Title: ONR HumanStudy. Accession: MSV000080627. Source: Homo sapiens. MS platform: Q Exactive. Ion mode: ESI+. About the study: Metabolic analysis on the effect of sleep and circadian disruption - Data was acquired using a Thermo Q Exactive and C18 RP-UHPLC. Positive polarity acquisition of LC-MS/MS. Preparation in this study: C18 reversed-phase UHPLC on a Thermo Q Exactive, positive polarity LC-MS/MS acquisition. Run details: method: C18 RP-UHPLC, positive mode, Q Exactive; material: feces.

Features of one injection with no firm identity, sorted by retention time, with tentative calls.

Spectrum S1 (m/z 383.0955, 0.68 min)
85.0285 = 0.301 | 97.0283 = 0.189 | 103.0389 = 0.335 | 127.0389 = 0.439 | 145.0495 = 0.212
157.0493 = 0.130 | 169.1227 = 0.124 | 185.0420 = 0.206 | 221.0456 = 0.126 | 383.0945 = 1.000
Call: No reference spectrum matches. Formula candidates: C11H20N4O9P+, score 0.09. Low-mass fragments fit 169.1227 C10H17O2+, 103.0389 C4H7O3+, 85.0285 C4H5O2+.

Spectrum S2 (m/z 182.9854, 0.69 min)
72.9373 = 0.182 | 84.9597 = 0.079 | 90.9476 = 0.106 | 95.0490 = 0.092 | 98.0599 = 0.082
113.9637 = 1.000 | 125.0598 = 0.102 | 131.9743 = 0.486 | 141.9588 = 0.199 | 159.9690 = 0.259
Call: Reads as inorganic or metal-containing ion.

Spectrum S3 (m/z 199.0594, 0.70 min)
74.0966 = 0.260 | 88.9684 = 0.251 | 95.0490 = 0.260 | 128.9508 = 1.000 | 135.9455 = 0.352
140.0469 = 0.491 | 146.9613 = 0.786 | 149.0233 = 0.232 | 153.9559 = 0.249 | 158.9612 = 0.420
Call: Ion C9H11O5+, likely [M+H]+ of C9H10O5; structure open. Some main peaks are unassigned, so the spectrum may be mixed.

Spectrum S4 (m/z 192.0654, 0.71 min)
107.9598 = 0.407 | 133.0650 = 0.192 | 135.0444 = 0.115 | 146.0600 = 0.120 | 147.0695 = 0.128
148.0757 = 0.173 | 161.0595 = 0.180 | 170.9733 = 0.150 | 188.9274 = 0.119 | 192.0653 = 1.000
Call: Ion C10H10NO3+, likely [M+H]+ of C10H9NO3; structure open.

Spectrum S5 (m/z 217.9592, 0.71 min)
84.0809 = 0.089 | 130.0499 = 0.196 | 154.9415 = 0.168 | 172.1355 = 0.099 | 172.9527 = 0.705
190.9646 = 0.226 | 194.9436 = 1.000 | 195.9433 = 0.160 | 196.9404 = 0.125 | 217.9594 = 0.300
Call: Reads as iron adduct ion (FeC8H6N2S+).

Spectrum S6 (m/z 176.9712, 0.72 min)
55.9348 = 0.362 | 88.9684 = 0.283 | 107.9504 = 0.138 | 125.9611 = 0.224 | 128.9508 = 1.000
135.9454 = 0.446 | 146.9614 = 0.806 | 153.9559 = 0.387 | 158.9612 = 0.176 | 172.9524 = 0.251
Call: Reads as inorganic or metal-containing ion.

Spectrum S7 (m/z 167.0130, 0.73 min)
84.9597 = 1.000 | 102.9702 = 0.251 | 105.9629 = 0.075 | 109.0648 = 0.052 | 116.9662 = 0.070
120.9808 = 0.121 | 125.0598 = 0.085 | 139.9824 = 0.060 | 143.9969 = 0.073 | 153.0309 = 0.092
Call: Reads as inorganic or metal-containing ion. This scan alone may not settle the call.

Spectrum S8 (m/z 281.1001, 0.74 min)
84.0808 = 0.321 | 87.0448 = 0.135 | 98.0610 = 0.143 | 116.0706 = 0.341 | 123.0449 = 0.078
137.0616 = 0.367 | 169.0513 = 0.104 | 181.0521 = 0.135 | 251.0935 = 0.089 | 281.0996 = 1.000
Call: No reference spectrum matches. No formula scored well. Low-mass fragments fit 123.0449 C7H7O2+, 116.0706 C5H10NO2+, 98.0610 C5H8NO+, 87.0448 C4H7O2+, 84.0808 C5H10N+. Often a marker: 84.0808 (lysine or pipecolate immonium); isomers are possible.

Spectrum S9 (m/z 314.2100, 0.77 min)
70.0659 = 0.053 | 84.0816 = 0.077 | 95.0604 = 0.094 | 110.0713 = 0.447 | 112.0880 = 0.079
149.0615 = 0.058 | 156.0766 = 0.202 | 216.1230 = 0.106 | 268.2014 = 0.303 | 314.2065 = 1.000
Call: Ion formula probably C15H28N3O4+.
Peaks: 70.0659 = C4H8N+; 84.0816 = C5H10N+; 95.0604 = C5H7N2+; 110.0713 = C5H8N3+; 156.0766 = C6H10N3O2+; 216.1230 = C10H18NO4+ (loss of C5H10N2); 268.2014 = C14H26N3O2+ (loss of CH2O2); 314.2065 = precursor

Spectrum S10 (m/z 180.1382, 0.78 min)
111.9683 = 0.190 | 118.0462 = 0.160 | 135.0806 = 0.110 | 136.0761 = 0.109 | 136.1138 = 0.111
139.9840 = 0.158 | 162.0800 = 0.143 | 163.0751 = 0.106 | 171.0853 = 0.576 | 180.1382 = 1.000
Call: Ion formula probably C11H18NO+. Some main peaks are unassigned, so the spectrum may be mixed.

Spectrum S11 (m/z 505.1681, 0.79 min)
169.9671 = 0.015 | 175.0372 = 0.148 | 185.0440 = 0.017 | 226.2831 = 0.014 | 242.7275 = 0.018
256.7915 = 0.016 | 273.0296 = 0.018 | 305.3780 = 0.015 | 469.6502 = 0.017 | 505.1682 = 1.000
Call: Ion C23H30NaO11+, likely [M+Na]+ of C23H30O11; structure open. This scan alone may not settle the call.
Peaks: 175.0372 = C8H8NaO3+; 185.0440 = C8H9O5+; 505.1682 = precursor

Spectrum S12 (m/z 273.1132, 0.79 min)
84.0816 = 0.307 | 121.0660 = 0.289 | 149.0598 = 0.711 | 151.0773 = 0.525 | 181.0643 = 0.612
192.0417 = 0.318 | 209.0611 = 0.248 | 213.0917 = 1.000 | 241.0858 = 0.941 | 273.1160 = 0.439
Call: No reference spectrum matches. No formula scored well. Neutral losses: C2H4O2 to 213.0917. Low-mass fragments fit 84.0816 C5H10N+. Often a marker: 84.0816 (lysine or pipecolate immonium); isomers are possible.

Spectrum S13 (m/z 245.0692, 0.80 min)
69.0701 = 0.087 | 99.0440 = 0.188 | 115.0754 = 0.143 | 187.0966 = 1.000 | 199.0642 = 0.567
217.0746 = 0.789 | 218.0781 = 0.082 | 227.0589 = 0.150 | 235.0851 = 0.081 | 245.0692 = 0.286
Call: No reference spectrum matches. No formula scored well. Neutral losses: H2O to 227.0589, CO to 217.0746, CH2O2 to 199.0642. Low-mass fragments fit 69.0701 C5H9+.

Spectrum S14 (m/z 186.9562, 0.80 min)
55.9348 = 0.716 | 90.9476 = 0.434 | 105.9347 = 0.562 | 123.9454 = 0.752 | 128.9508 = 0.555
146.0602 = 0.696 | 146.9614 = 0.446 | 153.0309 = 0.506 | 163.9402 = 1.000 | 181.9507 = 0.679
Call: Reads as inorganic or metal-containing ion.

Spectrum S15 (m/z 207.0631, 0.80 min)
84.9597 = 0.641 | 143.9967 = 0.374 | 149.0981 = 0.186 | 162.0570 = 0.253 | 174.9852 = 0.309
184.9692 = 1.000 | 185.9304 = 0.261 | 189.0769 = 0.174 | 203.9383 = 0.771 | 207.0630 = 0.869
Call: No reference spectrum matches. No formula scored well.
